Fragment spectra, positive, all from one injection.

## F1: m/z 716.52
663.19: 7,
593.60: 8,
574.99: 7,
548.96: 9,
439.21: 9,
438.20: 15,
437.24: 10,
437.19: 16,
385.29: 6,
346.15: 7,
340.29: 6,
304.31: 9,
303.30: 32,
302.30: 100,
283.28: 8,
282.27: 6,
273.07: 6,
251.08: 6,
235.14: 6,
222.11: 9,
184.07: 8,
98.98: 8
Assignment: Tentative composition C39H75NO8P+. It comes off at 5.5 min.

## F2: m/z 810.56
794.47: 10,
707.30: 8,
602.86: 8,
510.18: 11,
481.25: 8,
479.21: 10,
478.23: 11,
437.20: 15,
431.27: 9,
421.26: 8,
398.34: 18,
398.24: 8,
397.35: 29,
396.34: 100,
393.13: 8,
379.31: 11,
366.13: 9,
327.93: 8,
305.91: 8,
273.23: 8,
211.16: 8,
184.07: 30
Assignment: Tentative composition C45H81NO9P+. It comes off at 6.1 min.

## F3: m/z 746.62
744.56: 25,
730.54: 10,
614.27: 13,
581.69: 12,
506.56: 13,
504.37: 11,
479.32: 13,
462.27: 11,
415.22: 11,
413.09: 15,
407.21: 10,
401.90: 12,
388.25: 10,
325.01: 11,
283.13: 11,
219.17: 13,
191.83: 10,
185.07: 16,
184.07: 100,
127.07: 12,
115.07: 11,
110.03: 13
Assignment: Tentative composition C41H85N3O6P+. It comes off at 7.2 min.

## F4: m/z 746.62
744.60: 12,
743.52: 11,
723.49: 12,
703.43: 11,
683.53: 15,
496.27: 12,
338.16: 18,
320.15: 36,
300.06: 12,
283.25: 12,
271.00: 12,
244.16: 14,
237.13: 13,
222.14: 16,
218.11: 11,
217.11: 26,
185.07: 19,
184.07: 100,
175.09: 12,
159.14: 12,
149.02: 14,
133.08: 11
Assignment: Tentative composition C41H85N3O6P+. It comes off at 10.8 min.

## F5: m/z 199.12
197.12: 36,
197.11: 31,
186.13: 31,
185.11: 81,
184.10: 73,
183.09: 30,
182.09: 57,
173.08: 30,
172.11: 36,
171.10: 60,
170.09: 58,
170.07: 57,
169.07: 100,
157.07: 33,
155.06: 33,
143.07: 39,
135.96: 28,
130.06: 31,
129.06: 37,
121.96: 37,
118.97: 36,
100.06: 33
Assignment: Tentative composition C13H15N2+. This spectrum alone may not be enough to confirm it. It comes off at 11.1 min.

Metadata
Organism or sample type: Homo sapiens
Acquired on: maXis
Sample metadata: material: sputum; clinical group: cystic fibrosis; extract: ethyl acetate then methanol
Data set: Old Sputum Longitudinal
Tags: CF sputum
